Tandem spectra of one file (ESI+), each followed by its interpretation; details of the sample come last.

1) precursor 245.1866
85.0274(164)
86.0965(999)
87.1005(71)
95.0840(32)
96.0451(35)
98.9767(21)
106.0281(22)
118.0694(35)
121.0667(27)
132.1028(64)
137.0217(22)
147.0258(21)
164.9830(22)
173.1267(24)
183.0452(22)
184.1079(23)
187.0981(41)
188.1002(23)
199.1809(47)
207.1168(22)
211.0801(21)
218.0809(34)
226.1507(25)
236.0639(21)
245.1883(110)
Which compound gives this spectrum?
[M+H]+ of C12H24N2O3; a weak lead is H-Ile-Leu-OH, CCC(C)C(N)C(=O)NC(CC(C)C)C(=O)O or something close to it. Class: Carboxylic acids and derivatives. A better scan would help confirm this. Confidence 0.52. It comes off at 2.7 min.
Chance of each structure for C12H24N2O3 [M+H]+: Leucylleucine, CC(C)CC(N)C(=O)NC(CC(C)C)C(=O)O (23%); H-Leu-Ile-OH, CCC(C)C(NC(=O)C(N)CC(C)C)C(=O)O (9%); H-Ile-Leu-OH, CCC(C)C(N)C(=O)NC(CC(C)C)C(=O)O (4%); something else (64%)
Annotated peaks: m/z 86.0965 C5H12N+; m/z 132.1028 C6H14NO2+; m/z 199.1809 C11H23N2O+ (loss of CH2O2); m/z 245.1883 C12H25N2O3+ (precursor)

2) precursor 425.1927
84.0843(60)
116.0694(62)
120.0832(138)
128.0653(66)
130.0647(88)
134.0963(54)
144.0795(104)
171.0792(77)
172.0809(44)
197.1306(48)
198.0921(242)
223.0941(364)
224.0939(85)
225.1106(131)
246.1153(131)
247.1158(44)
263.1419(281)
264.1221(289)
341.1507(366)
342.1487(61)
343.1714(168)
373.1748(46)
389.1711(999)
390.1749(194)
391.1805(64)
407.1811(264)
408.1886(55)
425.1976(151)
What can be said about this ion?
C20H29N2O8+; most likely C20H28N2O8 as [M+H]+. No structure assigned. Class: Carboxylic acids and derivatives. A better scan would help confirm this. Confidence 0.91. It comes off at 2.7 min.
Chance of each structure for C20H28N2O8 [M+H]+: O=C(CNC(Cc1ccccc1)C(=O)N1CCCC1C(=O)O)C(O)C(O)C(O)CO (in silico) (17%); O=C(O)C1CCCN1C(=O)C(Cc1ccccc1)NCC1(O)OC(CO)C(O)C1O (in silico) (4%); something else (79%)
Annotated peaks: m/z 130.0647 C9H8N+; m/z 134.0963 C9H12N+; m/z 198.0921 C13H12NO+; m/z 246.1153 C17H14N2+•; m/z 341.1507 C19H21N2O4+ (loss of CH8O4); m/z 389.1711 C20H25N2O6+ (loss of 2 H2O); m/z 407.1811 C20H27N2O7+ (loss of H2O); m/z 425.1976 C20H29N2O8+ (precursor)

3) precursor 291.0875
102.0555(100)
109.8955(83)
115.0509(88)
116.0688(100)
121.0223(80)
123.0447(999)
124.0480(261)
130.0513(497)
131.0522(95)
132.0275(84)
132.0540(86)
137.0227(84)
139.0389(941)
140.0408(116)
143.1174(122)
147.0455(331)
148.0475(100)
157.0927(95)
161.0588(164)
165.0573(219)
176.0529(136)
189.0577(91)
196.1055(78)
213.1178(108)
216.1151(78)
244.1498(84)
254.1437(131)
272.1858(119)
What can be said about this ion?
Tentatively epicatechin, Oc1cc(O)c2c(c1)OC(c1ccc(O)c(O)c1)C(O)C2 (C15H14O6, [M+H]+). It comes off at 2.7 min.

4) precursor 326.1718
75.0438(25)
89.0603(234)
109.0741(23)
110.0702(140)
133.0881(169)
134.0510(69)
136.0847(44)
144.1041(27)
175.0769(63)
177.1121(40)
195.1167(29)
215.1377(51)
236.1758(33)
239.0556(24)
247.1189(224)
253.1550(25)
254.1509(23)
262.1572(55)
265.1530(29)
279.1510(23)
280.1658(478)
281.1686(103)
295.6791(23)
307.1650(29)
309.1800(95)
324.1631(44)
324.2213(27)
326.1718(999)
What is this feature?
C15H24N3O5+; most likely C15H23N3O5 as [M+H]+. No structure assigned. A better scan would help confirm this. Confidence 0.73. It comes off at 2.7 min.
Chance of each structure for C15H23N3O5 [M+H]+: O=C(O)CCCCCCCC(=O)NC(Cc1cnc[nH]1)C(=O)O (in silico) (10%); something else (90%)
Annotated peaks: m/z 75.0438 C3H7O2+; m/z 89.0603 C4H9O2+; m/z 133.0881 C9H11N+•; m/z 177.1121 C8H17O4+; m/z 236.1758 C13H22N3O+ (loss of C2H2O4); m/z 253.1550 C13H21N2O3+ (loss of C2H3NO2); m/z 254.1509 C12H20N3O3+ (loss of C3H4O2); m/z 280.1658 C14H22N3O3+ (loss of CH2O2); m/z 326.1718 C15H24N3O5+ (precursor)

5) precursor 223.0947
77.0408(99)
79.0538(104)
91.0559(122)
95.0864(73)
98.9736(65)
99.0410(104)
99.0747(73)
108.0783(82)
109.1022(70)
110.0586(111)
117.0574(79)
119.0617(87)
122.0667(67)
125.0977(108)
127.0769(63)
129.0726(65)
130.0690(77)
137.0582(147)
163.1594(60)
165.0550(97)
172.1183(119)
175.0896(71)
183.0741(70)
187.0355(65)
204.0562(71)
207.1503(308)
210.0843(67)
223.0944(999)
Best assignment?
Best ion formula, uncertain: C10H16NaO4+. A better scan would help confirm this. It comes off at 2.8 min.

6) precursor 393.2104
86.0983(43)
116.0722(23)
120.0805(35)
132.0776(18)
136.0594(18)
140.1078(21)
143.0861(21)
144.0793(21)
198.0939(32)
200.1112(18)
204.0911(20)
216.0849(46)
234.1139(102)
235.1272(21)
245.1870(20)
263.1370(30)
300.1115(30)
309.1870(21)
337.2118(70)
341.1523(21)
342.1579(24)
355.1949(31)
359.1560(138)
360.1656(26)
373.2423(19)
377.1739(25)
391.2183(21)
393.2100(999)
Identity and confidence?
Small ions: 143.0861 C11H11+, 140.1078 C8H14NO+, 120.0805 C8H10N+. It comes off at 2.8 min.

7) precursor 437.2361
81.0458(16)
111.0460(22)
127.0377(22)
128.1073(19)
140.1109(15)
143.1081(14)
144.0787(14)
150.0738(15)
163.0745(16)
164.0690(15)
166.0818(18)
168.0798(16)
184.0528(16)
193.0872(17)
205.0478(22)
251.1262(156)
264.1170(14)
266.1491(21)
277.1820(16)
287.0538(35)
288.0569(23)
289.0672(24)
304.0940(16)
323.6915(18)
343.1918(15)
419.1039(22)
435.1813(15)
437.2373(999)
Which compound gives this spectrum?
Best ion formula, uncertain: C18H38NaO10+. Another ion of the same compound would help confirm this. It comes off at 2.8 min.

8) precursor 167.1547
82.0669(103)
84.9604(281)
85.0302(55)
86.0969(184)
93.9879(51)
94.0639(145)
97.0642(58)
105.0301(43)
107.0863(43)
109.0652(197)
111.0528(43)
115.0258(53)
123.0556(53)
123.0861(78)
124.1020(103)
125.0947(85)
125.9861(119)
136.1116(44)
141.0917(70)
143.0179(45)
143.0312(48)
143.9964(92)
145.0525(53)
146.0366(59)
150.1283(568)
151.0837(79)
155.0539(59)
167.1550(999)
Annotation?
Best ion formula, uncertain: C10H19N2+. It comes off at 2.8 min.

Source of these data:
Organism: Homo sapiens
Mass spectrometer: maXis
Extract: ethanol extraction
Material: stool
Recent antibiotic use: <1 month
Title: CMI - UVA Fecal Metabolomics 10.11.2018
